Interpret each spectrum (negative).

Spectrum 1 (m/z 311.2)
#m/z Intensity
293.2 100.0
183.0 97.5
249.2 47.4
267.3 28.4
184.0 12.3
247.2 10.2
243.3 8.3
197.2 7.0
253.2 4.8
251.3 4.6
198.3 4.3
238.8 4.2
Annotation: Ion formula probably C18H31O4-. This spectrum alone may not be enough to confirm it. The spectrum may be mixed. Observed at 89.6 min. Collision energy 35.

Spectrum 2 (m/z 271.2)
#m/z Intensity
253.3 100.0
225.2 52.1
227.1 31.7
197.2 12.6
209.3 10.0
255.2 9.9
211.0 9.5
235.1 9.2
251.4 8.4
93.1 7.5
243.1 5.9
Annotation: Ion formula probably C16H31O3-. This spectrum alone may not be enough to confirm it. Observed at 89.6 min. Collision energy 35.

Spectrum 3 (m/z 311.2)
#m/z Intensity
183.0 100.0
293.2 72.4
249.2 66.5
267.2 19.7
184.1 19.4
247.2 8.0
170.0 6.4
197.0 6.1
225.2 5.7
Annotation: Ion formula probably C17H27O3S-. This spectrum alone may not be enough to confirm it. Observed at 89.7 min. Collision energy 35.

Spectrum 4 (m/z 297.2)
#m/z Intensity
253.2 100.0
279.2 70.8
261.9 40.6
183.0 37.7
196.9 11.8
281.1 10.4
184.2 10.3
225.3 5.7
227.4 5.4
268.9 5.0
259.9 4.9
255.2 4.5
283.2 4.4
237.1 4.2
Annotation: Ion formula probably C18H33O3-. This spectrum alone may not be enough to confirm it. Observed at 89.9 min. Collision energy 35.

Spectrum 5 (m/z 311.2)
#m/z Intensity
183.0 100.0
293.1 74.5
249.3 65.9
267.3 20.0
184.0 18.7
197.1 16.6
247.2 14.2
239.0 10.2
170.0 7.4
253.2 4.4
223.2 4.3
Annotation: Ion formula probably C17H27O3S-. This spectrum alone may not be enough to confirm it. Observed at 90.0 min. Collision energy 35.

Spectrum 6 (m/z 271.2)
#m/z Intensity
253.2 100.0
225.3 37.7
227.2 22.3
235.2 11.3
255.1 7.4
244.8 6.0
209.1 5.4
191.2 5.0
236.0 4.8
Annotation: Ion formula probably C16H31O3-. This spectrum alone may not be enough to confirm it. Observed at 90.0 min. Collision energy 35.

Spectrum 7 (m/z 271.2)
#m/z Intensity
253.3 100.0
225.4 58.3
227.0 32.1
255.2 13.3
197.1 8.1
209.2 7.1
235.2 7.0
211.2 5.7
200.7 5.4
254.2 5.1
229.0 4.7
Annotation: Ion formula probably C16H31O3-. This spectrum alone may not be enough to confirm it. Observed at 90.1 min. Collision energy 35.

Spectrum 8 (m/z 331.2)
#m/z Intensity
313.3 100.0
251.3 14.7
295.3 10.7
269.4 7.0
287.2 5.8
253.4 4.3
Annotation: Ion formula probably C18H35O5-. This ion alone may not settle the call. Observed at 90.4 min. Collision energy 35.

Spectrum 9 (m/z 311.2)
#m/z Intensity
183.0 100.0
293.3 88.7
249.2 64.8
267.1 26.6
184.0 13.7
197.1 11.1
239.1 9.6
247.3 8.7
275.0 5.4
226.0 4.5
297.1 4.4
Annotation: Ion formula probably C17H27O3S-. This spectrum alone may not be enough to confirm it. Observed at 90.4 min. Collision energy 35.

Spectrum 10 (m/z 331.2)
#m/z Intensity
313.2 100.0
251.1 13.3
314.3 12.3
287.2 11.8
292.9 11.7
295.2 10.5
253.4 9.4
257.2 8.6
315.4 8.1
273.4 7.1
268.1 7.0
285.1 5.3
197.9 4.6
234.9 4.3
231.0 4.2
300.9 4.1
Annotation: Ion formula probably C18H35O5-. This ion alone may not settle the call. Observed at 90.5 min. Collision energy 35.

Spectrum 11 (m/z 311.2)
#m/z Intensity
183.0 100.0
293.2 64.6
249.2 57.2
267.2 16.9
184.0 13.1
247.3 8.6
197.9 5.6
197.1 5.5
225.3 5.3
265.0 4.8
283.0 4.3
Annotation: Ion formula probably C17H27O3S-. This spectrum alone may not be enough to confirm it. Observed at 90.5 min. Collision energy 35.

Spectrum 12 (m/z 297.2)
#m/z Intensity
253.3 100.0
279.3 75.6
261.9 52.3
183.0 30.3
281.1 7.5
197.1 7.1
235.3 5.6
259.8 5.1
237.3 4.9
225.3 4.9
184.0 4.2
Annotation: Ion formula probably C18H33O3-. This spectrum alone may not be enough to confirm it. Observed at 90.5 min. Collision energy 35.

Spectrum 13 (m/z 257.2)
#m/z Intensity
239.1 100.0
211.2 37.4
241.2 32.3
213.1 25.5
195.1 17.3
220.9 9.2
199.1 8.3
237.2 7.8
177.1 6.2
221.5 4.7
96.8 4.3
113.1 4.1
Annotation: Ion formula probably C15H29O3-. This spectrum alone may not be enough to confirm it. Observed at 90.7 min. Collision energy 35.

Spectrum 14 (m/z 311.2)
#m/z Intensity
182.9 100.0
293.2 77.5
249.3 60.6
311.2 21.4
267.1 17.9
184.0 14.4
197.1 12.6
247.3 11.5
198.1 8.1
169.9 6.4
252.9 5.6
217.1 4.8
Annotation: Ion formula probably C17H27O3S-. This spectrum alone may not be enough to confirm it. Observed at 90.9 min. Collision energy 35.

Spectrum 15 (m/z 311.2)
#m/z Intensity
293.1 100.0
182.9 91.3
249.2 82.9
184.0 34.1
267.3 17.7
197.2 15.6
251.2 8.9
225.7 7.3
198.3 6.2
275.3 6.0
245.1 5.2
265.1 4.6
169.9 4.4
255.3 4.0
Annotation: Ion formula probably C18H31O4-. This spectrum alone may not be enough to confirm it. The spectrum may be mixed. Observed at 90.9 min. Collision energy 35.

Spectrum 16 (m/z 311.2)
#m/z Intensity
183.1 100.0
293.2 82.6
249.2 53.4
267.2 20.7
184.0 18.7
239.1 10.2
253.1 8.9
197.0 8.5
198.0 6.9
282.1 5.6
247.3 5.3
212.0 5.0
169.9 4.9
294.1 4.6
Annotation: Ion formula probably C17H27O3S-. This spectrum alone may not be enough to confirm it. Observed at 91.0 min. Collision energy 35.

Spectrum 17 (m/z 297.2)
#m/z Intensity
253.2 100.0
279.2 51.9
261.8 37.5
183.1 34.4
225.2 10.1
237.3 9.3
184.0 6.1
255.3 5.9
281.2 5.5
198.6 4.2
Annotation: Ion formula probably C18H33O3-. A better scan would help confirm this. Observed at 91.0 min. Collision energy 35.

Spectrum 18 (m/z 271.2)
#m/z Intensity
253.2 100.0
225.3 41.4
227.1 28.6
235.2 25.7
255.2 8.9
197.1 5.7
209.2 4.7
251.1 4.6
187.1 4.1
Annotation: Ion formula probably C16H31O3-. This spectrum alone may not be enough to confirm it. Observed at 91.0 min. Collision energy 35.

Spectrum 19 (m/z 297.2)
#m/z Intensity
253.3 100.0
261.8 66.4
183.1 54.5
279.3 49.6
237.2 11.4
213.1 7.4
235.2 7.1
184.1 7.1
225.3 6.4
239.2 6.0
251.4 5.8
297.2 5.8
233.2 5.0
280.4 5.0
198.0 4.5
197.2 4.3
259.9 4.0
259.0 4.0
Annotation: Ion formula probably C18H33O3-. A better scan would help confirm this. Observed at 91.1 min. Collision energy 35.

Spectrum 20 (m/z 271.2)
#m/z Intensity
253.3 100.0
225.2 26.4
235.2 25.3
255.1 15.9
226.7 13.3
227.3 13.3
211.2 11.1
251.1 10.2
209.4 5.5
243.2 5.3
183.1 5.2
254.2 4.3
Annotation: Composition C16H31O3-; not identified further. A better scan would help confirm this. Observed at 91.4 min. Collision energy 35.

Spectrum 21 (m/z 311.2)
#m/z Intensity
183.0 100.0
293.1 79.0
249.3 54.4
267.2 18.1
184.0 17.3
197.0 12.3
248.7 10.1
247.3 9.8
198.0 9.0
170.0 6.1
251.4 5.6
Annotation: Ion formula probably C17H27O3S-. This spectrum alone may not be enough to confirm it. Observed at 91.4 min. Collision energy 35.

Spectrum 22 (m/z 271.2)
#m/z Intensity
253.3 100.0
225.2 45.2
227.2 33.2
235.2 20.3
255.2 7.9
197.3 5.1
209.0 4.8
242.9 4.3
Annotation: Composition C16H31O3-; not identified further. A better scan would help confirm this. Observed at 91.5 min. Collision energy 35.

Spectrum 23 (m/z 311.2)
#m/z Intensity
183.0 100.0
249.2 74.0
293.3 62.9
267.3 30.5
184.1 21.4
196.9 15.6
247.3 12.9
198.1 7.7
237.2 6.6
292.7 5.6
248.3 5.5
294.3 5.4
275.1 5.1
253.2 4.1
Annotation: Ion formula probably C17H27O3S-. This spectrum alone may not be enough to confirm it. Observed at 91.5 min. Collision energy 35.

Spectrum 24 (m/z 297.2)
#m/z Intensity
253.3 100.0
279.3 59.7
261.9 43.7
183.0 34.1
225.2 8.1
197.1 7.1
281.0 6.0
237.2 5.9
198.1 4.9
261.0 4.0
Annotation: Ion formula probably C18H33O3-. This spectrum alone may not be enough to confirm it. Observed at 91.7 min. Collision energy 35.

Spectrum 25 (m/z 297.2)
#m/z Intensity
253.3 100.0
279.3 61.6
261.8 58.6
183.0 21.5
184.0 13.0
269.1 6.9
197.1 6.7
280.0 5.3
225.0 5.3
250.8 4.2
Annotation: Ion formula probably C18H33O3-. This spectrum alone may not be enough to confirm it. Observed at 91.8 min. Collision energy 35.

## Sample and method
MS platform: LTQ-FT (Thermo Fisher Scientific)
This injection: blank injection
Dataset: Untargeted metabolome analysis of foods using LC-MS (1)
